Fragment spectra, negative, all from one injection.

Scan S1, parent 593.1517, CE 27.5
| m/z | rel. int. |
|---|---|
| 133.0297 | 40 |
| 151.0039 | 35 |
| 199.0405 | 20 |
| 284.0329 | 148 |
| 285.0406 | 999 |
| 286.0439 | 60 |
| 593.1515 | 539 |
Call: Tentatively Veronicastroside, CC1OC(OC2C(Oc3cc(O)c4c(=O)cc(-c5ccc(O)c(O)c5)oc4c3)OC(CO)C(O)C2O)C(O)C(O)C1O or a related isomer (C27H30O15, [M-H]-).
Candidates for C27H30O15 [M-H]-, with the chance of each: Veronicastroside, CC1OC(OC2C(Oc3cc(O)c4c(=O)cc(-c5ccc(O)c(O)c5)oc4c3)OC(CO)C(O)C2O)C(O)C(O)C1O (0.59); none of these (0.41)
Assigned peaks: 593.1515: precursor; 285.0406: C15H9O6-; 284.0329: C15H8O6-•; 133.0297: C8H5O2-

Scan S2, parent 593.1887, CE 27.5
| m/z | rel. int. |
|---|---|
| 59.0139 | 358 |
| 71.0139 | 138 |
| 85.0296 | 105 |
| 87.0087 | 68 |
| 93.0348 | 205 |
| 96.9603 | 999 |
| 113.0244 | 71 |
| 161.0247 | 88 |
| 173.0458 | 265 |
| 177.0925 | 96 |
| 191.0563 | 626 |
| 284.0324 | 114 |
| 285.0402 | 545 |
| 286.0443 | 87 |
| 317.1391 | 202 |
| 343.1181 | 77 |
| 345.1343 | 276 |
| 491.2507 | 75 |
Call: Best ion formula, uncertain: C28H33O14-.
Assigned peaks: 345.1343: C19H21O6-; 285.0402: C15H9O6-; 284.0324: C15H8O6-•; 191.0563: C7H11O6-; 177.0925: C11H13O2-; 173.0458: C7H9O5-; 161.0247: C9H5O3-; 113.0244: C5H5O3-; 93.0348: C6H5O-; 87.0087: C3H3O3-; 85.0296: C4H5O2-; 71.0139: C3H3O2-; 59.0139: C2H3O2-

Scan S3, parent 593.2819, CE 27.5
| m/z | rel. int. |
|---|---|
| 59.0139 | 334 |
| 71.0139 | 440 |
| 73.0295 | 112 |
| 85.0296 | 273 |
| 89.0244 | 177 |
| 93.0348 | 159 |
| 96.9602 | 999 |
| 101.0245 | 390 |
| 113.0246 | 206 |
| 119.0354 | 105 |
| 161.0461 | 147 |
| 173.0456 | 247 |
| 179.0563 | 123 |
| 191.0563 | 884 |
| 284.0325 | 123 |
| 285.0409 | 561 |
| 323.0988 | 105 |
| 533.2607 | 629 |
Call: C27H45O14-; most likely C25H42O12 as [M+CH3COO]-. No structure assigned.
Assigned peaks: 533.2607: C25H41O12-; 323.0988: C12H19O10-; 285.0409: C15H9O6-; 284.0325: C15H8O6-•; 191.0563: C7H11O6-; 179.0563: C6H11O6-; 173.0456: C7H9O5-; 161.0461: C6H9O5-; 119.0354: C4H7O4-; 113.0246: C5H5O3-; 101.0245: C4H5O3-; 93.0348: C6H5O-; 89.0244: C3H5O3-; 85.0296: C4H5O2-; 73.0295: C3H5O2-; 71.0139: C3H3O2-; 59.0139: C2H3O2-

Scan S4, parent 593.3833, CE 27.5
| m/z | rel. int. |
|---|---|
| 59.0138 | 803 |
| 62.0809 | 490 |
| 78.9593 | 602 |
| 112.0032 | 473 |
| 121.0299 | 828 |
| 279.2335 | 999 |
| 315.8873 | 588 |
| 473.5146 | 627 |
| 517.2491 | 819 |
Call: Best ion formula, uncertain: C30H58O9P-.
Assigned peaks: 279.2335: C18H31O2-; 121.0299: C7H5O2-; 78.9593: O3P-; 59.0138: C2H3O2-

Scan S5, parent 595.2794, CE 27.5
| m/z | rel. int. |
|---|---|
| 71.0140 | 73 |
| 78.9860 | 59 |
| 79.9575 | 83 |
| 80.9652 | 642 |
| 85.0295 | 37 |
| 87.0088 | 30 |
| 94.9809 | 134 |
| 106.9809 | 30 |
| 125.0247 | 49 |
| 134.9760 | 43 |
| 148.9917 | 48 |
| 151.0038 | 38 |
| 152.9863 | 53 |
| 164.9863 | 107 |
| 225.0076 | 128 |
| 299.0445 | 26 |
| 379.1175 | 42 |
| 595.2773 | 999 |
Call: Tentatively the lipid SQMG 18:2;O (C27H48O12S, [M-H]-).
Assigned peaks: 595.2773: precursor; 299.0445: C9H15O9S-; 225.0076: C6H9O7S-; 164.9863: C4H5O5S-; 152.9863: C3H5O5S-; 148.9917: C4H5O4S-; 134.9760: C3H3O4S-; 125.0247: C6H5O3-; 106.9809: C2H3O3S-; 94.9809: CH3O3S-; 87.0088: C3H3O3-; 85.0295: C4H5O2-; 80.9652: HO3S-; 78.9860: CH3O2S-; 71.0140: C3H3O2-

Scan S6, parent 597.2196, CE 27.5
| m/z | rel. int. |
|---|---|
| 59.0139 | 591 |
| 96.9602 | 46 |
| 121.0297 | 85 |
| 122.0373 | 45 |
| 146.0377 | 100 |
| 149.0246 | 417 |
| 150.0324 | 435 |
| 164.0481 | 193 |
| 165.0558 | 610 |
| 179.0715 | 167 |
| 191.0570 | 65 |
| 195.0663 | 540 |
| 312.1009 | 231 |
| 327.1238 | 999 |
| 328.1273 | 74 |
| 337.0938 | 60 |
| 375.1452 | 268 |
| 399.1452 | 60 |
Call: Tentatively Citrusin A, COc1cc(C=CCO)ccc1OC(CO)C(O)c1ccc(OC2OC(CO)C(O)C(O)C2O)c(OC)c1 or a related isomer (C26H34O12, [M+CH3COO]-). Likely class: Lignan glycosides.
Candidates for C26H34O12 [M+CH3COO]-, with the chance of each: Citrusin A, COc1cc(C=CCO)ccc1OC(CO)C(O)c1ccc(OC2OC(CO)C(O)C(O)C2O)c(OC)c1 (0.53); COc1ccc(C=CCO)cc1OC(CO)C(O)c1ccc(OC2OC(CO)C(O)C(O)C2O)c(OC)c1 (0.08); COc1cc(C(O)C(CO)Oc2ccc(C=CCOC3OC(CO)C(O)C(O)C3O)cc2OC)ccc1O (0.03); none of these (0.36)
Assigned peaks: 399.1452: C22H23O7-; 375.1452: C20H23O7-; 337.0938: C16H17O8-; 327.1238: C19H19O5-; 312.1009: C18H16O5-•; 195.0663: C10H11O4-; 191.0570: C7H11O6-; 179.0715: C10H11O3-; 165.0558: C9H9O3-; 164.0481: C9H8O3-•; 150.0324: C8H6O3-•; 149.0246: C8H5O3-; 146.0377: C9H6O2-•; 121.0297: C7H5O2-; 59.0139: C2H3O2-

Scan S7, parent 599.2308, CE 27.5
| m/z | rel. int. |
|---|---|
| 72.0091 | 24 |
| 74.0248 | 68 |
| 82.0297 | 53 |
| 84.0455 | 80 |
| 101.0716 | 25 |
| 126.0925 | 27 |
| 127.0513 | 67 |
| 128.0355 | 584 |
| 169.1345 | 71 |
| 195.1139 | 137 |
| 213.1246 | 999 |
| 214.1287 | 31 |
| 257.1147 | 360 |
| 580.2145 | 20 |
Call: Candidate ion formulas, none certain: C23H39N2O16- 0.84; C36H31N4O5- 0.15. If C23H39N2O16-: fragments: 257.1147 C11H17N2O5-, 213.1246 C10H17N2O3-, 195.1139 C10H15N2O2-, 169.1345 C9H17N2O-, 128.0355 C5H6NO3-, 127.0513 C5H7N2O2-, 84.0455 C4H6NO-, 82.0297 C4H4NO-, 74.0248 C2H4NO2-.

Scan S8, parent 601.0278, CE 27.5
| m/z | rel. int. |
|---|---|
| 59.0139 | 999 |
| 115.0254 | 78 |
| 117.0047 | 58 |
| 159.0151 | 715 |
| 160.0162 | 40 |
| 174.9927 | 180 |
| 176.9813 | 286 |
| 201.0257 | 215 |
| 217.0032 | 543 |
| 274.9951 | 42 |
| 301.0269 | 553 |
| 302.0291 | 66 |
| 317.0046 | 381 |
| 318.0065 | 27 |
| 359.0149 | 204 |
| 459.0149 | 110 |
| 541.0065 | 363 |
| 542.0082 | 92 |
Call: Precursor loses C2H4O2 to 541.0065. Low-mass fragments fit 59.0139 C2H3O2-.

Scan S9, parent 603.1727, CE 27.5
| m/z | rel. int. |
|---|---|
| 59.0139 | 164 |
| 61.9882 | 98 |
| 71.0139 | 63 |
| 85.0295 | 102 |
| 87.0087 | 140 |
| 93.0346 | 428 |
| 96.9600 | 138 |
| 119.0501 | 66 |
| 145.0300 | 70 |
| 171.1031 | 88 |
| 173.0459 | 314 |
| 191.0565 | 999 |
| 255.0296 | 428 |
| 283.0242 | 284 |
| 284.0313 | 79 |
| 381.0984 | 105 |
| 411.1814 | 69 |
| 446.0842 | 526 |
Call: Best ion formula, uncertain: C29H31O14-.
Assigned peaks: 411.1814: C24H27O6-; 381.0984: C21H17O7-; 191.0565: C7H11O6-; 173.0459: C7H9O5-; 171.1031: C9H15O3-; 145.0300: C9H5O2-; 119.0501: C8H7O-; 93.0346: C6H5O-; 87.0087: C3H3O3-; 85.0295: C4H5O2-; 71.0139: C3H3O2-; 59.0139: C2H3O2-

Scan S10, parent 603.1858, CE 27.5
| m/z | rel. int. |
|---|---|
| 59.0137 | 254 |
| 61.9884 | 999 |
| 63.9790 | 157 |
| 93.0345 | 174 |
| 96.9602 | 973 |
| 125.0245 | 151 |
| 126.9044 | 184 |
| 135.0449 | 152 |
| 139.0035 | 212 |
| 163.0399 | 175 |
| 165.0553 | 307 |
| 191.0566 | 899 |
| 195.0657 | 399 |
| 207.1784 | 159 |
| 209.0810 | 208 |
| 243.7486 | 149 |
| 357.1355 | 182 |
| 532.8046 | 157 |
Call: Low-mass fragments fit 125.0245 C6H5O3-, 93.0345 C6H5O-, 59.0137 C2H3O2-.

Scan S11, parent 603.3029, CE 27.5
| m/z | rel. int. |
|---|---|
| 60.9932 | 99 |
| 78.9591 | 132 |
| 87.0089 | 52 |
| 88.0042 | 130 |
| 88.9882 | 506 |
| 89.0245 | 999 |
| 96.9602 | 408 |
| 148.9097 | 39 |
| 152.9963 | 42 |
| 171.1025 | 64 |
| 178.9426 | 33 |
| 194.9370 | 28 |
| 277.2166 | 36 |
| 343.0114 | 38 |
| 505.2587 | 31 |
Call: Candidate ion formulas, none certain: C32H48N2O5PS- 0.73. If right, neutral C32H49N2O5PS, [M-H]-. If C32H48N2O5PS-: fragments: 152.9963 C3H6O5P-, 78.9591 O3P-.

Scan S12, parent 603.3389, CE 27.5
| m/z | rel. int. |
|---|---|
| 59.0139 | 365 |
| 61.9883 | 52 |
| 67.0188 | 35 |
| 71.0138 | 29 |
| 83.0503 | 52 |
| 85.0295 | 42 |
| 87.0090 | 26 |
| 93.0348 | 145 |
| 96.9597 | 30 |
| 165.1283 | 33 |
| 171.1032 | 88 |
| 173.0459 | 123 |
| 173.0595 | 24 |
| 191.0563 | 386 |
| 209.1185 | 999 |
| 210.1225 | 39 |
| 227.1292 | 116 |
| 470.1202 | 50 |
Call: Low-mass fragments fit 173.0459 C7H9O5-, 171.1032 C9H15O3-, 93.0348 C6H5O-, 83.0503 C5H7O-, 59.0139 C2H3O2-.

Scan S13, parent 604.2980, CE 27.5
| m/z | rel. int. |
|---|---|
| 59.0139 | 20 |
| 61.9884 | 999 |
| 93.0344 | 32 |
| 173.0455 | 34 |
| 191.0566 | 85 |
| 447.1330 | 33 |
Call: Candidate ion formulas, none certain: C28H46NO13- 0.88.

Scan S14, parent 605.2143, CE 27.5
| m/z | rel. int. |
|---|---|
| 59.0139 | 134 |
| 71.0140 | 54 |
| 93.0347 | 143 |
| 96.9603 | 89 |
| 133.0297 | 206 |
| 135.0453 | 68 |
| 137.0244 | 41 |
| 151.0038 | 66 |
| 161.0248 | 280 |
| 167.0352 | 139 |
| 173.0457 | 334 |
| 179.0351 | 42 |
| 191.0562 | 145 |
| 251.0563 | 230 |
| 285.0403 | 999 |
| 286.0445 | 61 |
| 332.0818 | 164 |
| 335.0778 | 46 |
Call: Low-mass fragments fit 173.0457 C7H9O5-, 93.0347 C6H5O-, 71.0140 C3H3O2-, 59.0139 C2H3O2-. Candidate ion formulas, none certain: C32H33N2O10- 0.44.

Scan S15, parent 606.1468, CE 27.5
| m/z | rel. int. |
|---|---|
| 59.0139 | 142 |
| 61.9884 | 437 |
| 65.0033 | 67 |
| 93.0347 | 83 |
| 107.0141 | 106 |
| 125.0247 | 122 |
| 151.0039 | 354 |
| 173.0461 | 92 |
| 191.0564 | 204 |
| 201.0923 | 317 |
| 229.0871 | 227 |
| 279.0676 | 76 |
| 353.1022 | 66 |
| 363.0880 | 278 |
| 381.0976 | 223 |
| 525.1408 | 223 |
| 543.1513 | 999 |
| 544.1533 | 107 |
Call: Low-mass fragments fit 173.0461 C7H9O5-, 125.0247 C6H5O3-, 93.0347 C6H5O-, 59.0139 C2H3O2-.

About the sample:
Study organism: Juncus setchuensis
Acquired on: Q Exactive
Project: Reference metabolome of Juncus setchuensis, several tissues, redundant spectra removed
